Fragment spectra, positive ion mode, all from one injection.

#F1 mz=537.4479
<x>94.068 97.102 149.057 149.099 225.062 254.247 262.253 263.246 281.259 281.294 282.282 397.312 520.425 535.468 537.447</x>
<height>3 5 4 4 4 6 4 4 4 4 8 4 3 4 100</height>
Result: Ion formula probably C31H62NaO5+. This ion alone may not settle the call. It comes off at 11.6 min.

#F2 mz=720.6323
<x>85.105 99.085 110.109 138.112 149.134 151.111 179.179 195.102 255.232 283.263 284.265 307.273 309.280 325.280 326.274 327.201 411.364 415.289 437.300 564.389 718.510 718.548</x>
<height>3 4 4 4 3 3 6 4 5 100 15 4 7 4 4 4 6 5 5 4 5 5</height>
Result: Tentatively CCCCCCCCCCCCCCCC(=O)OCCOCCOCCOCCOCCOCCOCCCCCCCCCCCCC or a related isomer (C41H82O8, [M+NH4]+). This scan alone may not settle the call. (p = 0.57). It comes off at 11.6 min.
Possible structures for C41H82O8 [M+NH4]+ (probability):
CCCCCCCCCCCCCCCC(=O)OCCOCCOCCOCCOCCOCCOCCCCCCCCCCCCC (57%)
something else (43%)
Assigned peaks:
m/z 283.263 C18H35O2+
m/z 255.232 C16H31O2+
m/z 179.179 C13H23+

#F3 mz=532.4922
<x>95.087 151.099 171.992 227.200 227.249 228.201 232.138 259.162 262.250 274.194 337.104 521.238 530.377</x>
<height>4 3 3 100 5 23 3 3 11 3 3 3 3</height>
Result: Tentatively 2-[2-(2-tridecoxyethoxy)ethoxy]ethyl dodecanoate, CCCCCCCCCCCCCOCCOCCOCCOC(=O)CCCCCCCCCCC or a related isomer (C31H62O5, [M+NH4]+). Class: Fatty Acyls. This scan alone may not settle the call. (p = 0.60). It comes off at 11.7 min.
Possible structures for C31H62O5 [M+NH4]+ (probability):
2-[2-(2-tridecoxyethoxy)ethoxy]ethyl dodecanoate, CCCCCCCCCCCCCOCCOCCOCCOC(=O)CCCCCCCCCCC (60%)
something else (40%)
Assigned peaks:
m/z 227.200 C14H27O2+

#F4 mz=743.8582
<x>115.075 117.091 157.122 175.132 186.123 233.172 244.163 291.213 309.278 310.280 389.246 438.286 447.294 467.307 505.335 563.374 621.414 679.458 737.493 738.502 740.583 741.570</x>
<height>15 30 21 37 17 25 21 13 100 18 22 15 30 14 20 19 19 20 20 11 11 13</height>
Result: Low-mass fragments fit 157.122 C9H17O2+, 117.091 C6H13O2+, 115.075 C6H11O2+. It comes off at 11.6 min.

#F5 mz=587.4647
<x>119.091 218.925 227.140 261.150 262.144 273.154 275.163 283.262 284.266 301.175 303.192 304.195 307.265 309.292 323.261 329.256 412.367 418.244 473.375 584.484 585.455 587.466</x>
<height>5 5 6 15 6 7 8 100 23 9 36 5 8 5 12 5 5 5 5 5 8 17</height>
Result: Composition C37H63O5+; not identified further. This scan alone may not settle the call. (p = 0.93). It comes off at 11.6 min.
Assigned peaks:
m/z 587.466 C37H63O5+ precursor
m/z 473.375 C34H49O+
m/z 283.262 C18H35O2+
m/z 275.163 C17H23O3+

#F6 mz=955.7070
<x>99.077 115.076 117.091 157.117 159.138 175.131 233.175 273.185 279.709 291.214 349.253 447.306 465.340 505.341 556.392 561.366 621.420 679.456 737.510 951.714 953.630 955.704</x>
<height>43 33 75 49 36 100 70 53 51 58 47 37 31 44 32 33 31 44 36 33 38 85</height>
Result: Low-mass fragments fit 159.138 C9H19O2+, 117.091 C6H13O2+. It comes off at 11.7 min.

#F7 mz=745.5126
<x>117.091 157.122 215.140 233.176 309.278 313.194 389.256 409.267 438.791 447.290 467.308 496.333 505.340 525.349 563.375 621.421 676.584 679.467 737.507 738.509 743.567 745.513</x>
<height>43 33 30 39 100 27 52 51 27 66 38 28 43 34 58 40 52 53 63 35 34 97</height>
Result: Low-mass fragments fit 157.122 C9H17O2+, 117.091 C6H13O2+. It comes off at 11.7 min.

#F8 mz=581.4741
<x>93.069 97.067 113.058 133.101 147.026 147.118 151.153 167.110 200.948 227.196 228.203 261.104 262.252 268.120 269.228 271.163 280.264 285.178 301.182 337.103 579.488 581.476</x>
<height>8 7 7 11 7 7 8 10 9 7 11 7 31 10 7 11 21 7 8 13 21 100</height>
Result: Ion formula probably C33H66NaO6+. This ion alone may not settle the call. It comes off at 12.0 min.

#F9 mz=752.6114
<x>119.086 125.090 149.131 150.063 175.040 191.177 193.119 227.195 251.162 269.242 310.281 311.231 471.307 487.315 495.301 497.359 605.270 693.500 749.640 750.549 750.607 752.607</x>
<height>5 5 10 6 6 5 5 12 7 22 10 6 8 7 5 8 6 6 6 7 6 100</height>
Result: Low-mass fragments fit 149.131 C11H17+, 119.086 C9H11+. It comes off at 11.6 min.

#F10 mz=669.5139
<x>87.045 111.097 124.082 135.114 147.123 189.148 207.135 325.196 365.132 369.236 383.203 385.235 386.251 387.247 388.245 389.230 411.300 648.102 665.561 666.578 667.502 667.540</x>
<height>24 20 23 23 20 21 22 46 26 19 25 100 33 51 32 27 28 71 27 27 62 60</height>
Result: Low-mass fragments fit 147.123 C5H15N4O+. It comes off at 11.8 min.

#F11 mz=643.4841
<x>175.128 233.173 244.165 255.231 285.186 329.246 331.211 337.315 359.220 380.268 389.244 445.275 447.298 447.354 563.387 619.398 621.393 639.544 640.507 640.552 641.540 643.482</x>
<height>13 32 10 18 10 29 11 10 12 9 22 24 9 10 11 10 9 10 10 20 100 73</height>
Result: Not annotated. It comes off at 11.6 min.

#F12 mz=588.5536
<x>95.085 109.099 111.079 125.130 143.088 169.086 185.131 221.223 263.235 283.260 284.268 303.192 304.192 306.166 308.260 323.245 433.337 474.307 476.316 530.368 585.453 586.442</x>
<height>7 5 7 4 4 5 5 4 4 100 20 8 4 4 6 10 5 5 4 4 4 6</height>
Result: Ion formula probably C35H74NO5+. Some main peaks are unassigned, so the spectrum may be mixed. It comes off at 11.6 min.

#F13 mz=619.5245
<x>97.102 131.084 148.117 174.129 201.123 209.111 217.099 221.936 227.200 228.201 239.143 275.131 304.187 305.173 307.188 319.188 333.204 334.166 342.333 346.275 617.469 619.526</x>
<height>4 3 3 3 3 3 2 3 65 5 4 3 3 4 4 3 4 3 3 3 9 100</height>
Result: Ion formula probably C39H71O5+. It comes off at 11.8 min.
Assigned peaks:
m/z 619.526 C39H71O5+ precursor
m/z 333.204 C20H29O4+
m/z 307.188 C18H27O4+
m/z 305.173 C18H25O4+
m/z 239.143 C17H19O+
m/z 227.200 C14H27O2+
m/z 131.084 C10H11+

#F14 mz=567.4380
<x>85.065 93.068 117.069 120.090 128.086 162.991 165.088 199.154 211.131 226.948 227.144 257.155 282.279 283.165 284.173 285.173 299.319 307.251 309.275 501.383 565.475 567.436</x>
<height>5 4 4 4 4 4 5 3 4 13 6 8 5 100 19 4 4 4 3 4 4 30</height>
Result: Ion formula probably C37H59O4+. This scan alone may not settle the call. Some main peaks are unassigned, so the spectrum may be mixed. It comes off at 11.8 min.

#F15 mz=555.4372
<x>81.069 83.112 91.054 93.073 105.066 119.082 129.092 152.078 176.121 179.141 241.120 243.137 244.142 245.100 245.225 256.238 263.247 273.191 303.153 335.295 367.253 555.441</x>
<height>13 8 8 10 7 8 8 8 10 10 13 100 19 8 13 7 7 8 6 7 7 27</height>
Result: Ion formula probably C31H59N2O6+. This scan alone may not settle the call. (p = 0.74). It comes off at 11.6 min.
Possible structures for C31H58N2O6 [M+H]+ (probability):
CCCCCCCCCCCCCCCC(=O)NC(CCC(=O)NCCCCCC(=O)O)C(=O)OC(C)(C)C (13%)
CCCCCCCCCCCCCCCC(=O)NC(CCC(=O)NC(CCCC)C(=O)O)C(=O)OC(C)(C)C (11%)
something else (76%)
Assigned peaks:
m/z 555.441 C31H59N2O6+ precursor
m/z 303.153 C13H23N2O6+
m/z 263.247 C17H31N2+
m/z 245.225 C18H29+
m/z 245.100 C11H17O6+
m/z 243.137 C16H19O2+
m/z 119.082 C4H11N2O2+
m/z 105.066 C3H9N2O2+
m/z 91.054 C7H7+
m/z 81.069 C6H9+

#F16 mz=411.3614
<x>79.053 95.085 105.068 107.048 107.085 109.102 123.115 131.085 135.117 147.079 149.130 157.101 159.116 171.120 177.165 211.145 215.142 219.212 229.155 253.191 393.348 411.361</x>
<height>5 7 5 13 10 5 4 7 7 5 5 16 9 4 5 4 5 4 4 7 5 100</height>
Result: Composition C29H47O+; not identified further. It comes off at 11.8 min.

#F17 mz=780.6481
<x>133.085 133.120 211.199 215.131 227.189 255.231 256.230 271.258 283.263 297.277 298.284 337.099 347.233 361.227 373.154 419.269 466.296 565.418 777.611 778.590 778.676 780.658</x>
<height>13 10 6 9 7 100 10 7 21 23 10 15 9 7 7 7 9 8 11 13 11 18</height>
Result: No annotation. It comes off at 11.9 min.

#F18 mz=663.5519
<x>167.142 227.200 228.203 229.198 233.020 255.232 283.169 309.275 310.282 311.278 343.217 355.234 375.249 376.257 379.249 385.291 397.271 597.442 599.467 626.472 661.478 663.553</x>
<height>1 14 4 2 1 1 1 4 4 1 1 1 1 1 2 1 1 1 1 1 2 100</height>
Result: Ion formula probably C41H75O6+. This scan alone may not settle the call. It comes off at 11.7 min.

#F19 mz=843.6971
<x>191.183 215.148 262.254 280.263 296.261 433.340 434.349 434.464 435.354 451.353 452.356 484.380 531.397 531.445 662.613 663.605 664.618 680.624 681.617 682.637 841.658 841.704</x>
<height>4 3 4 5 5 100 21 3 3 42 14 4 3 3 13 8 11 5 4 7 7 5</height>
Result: Ion formula probably C58H92NaO2+. It comes off at 11.8 min.

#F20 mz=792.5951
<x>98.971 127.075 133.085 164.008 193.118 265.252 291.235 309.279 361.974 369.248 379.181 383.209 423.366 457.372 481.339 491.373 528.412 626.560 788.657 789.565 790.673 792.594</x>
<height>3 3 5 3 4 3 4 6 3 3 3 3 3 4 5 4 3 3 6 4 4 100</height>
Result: Composition C44H83NNaO9+; not identified further. This ion alone may not settle the call. (p = 0.95). It comes off at 11.9 min.
Assigned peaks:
m/z 792.594 C44H83NNaO9+ precursor
m/z 528.412 C32H57NaO4+•
m/z 491.373 C30H51O5+
m/z 481.339 C27H47NO6+•
m/z 369.248 C17H37O8+
m/z 309.279 C20H37O2+
m/z 265.252 C18H33O+
m/z 164.008 C6H5NaO4+•
m/z 127.075 C7H11O2+

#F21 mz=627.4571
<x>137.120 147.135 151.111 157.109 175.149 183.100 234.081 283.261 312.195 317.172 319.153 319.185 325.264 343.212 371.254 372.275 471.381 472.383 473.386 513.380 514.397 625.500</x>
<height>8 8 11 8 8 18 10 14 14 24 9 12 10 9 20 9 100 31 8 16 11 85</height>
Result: Ion formula probably C37H64NaO6+. This ion alone may not settle the call. (p = 0.61). It comes off at 11.9 min.
Assigned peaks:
m/z 514.397 C31H55NaO4+•
m/z 371.254 C22H36NaO3+
m/z 343.212 C18H31O6+
m/z 319.153 C18H23O5+
m/z 317.172 C17H26NaO4+
m/z 283.261 C18H35O2+
m/z 183.100 C10H15O3+
m/z 175.149 C13H19+
m/z 151.111 C10H15O+

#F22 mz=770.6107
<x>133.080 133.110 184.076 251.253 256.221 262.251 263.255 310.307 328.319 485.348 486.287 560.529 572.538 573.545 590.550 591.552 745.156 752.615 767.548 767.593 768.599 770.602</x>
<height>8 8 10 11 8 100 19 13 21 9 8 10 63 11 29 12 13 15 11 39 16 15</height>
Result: Composition C44H84NO9+; not identified further. It comes off at 11.9 min.

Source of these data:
Species: Homo sapiens
MS platform: maXis
Study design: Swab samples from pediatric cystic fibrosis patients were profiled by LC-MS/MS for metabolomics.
Method: maXis LC-MS/MS
Clinical group: pediatric cystic fibrosis
Study: Pediatric CF samples
Tags: Cystic fibrosis, pediatric
MassIVE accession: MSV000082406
